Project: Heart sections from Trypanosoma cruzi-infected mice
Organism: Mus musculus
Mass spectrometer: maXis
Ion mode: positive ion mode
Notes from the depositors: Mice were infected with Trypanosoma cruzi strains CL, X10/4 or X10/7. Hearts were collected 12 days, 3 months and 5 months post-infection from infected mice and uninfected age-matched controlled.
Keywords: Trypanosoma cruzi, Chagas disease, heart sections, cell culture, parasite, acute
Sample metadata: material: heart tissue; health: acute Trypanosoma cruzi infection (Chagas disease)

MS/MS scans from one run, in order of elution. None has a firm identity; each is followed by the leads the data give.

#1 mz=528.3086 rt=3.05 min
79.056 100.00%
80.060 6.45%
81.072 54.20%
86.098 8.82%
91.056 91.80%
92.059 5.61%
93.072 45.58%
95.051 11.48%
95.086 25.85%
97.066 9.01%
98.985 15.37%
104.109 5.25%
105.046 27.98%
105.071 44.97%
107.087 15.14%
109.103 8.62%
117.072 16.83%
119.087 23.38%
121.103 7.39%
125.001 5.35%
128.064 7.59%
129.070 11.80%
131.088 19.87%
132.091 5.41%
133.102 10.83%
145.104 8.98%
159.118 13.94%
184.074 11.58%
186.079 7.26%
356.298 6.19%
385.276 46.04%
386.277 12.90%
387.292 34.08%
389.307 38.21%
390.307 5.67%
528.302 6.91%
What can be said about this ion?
Ion formula C27H47NO7P+; adduct and structure open.

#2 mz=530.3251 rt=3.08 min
79.056 86.77%
80.060 14.34%
81.072 53.42%
86.099 12.05%
91.056 100.00%
92.060 8.04%
93.072 70.21%
94.076 12.29%
95.048 13.00%
95.088 23.08%
98.986 24.82% <H4O4P+>
105.048 28.44%
105.071 31.52% <C8H9+>
106.076 7.88%
107.087 22.22%
109.103 8.91% <C8H13+>
117.072 21.75%
118.075 12.93%
119.087 48.93% <C9H11+>
120.091 8.91%
121.105 9.93%
128.065 8.28%
129.069 18.68% <C10H9+>
131.087 18.04% <C10H11+>
133.103 24.19% <C10H13+>
135.120 15.12%
184.077 9.30% <C12H10NO+>
358.311 10.72% <C24H40NO+ (C3H9O6P lost)>
386.280 25.15% <C21H41NO3P+ (C6H8O4 lost)>
387.290 95.80% <C25H39O3+ (C2H10NO4P lost)>
388.295 29.39%
389.309 83.79% <C25H41O3+ (C2H8NO4P lost)>
390.312 19.23%
391.306 10.40%
528.308 22.85%
530.324 29.71% <C27H49NO7P+ precursor>
Which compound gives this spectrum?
Ion formula C27H49NO7P+; adduct and structure open. Confidence 0.99.

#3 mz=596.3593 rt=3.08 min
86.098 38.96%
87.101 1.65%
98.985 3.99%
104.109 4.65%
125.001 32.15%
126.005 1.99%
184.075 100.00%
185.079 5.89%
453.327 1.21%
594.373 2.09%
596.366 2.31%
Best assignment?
Tentatively the lipid PC 20:1;O2 (C28H54NO10P, [M+H]+). A better scan would help confirm this. Confidence 0.76.

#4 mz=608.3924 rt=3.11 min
81.035 4.06%
86.098 40.75%
87.101 2.40%
98.986 5.46%
104.108 3.09%
125.001 39.72%
143.011 2.58%
184.075 100.00% <C12H10NO+>
185.078 5.71%
608.391 2.08% <C30H59NO9P+ precursor>
What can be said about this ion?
Ion formula C30H59NO9P+; adduct and structure open. Likely class: Glycerophospholipids. A better scan would help confirm this. Confidence 0.95.

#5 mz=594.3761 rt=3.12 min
81.035 1.07%
86.098 43.53%
87.102 2.24%
98.986 4.14% <H4O4P+>
104.109 3.30%
125.001 40.77%
143.012 1.54%
184.075 100.00%
185.078 4.51%
594.377 1.08% <C29H57NO9P+ precursor>
Best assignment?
Probably PC 21:1;O, C29H57NO9P, as [M]+. Confidence 0.84.

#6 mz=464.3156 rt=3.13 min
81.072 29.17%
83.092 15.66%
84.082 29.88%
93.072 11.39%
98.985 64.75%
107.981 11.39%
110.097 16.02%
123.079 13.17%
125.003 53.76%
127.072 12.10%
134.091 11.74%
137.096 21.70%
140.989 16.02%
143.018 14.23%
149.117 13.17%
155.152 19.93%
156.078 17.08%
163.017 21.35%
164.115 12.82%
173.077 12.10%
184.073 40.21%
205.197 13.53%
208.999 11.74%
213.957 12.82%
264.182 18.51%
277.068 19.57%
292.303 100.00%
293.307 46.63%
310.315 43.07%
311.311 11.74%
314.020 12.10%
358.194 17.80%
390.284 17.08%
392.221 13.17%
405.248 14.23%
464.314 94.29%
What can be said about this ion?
Ion formula C23H47NO6P+; adduct and structure open. A better scan would help confirm this.

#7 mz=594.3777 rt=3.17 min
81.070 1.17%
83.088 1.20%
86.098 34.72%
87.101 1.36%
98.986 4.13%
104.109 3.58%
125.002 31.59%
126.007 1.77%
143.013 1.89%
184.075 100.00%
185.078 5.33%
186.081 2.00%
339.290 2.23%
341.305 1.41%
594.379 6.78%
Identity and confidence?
Probably PC 21:1;O, C29H57NO9P, as [M]+. Confidence 0.84.

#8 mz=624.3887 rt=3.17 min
81.072 1.72%
86.098 36.28%
87.103 1.55%
98.986 2.52%
104.111 2.17%
125.002 27.03%
126.004 1.05%
143.012 1.55%
184.075 100.00% <C12H10NO+>
185.079 5.76%
186.080 1.87%
222.093 1.59%
224.107 1.98%
622.405 1.15%
624.384 1.41% <C30H59NO10P+ precursor>
Identity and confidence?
Ion formula probably C30H59NO10P+. This ion alone may not settle the call. Confidence 0.65.
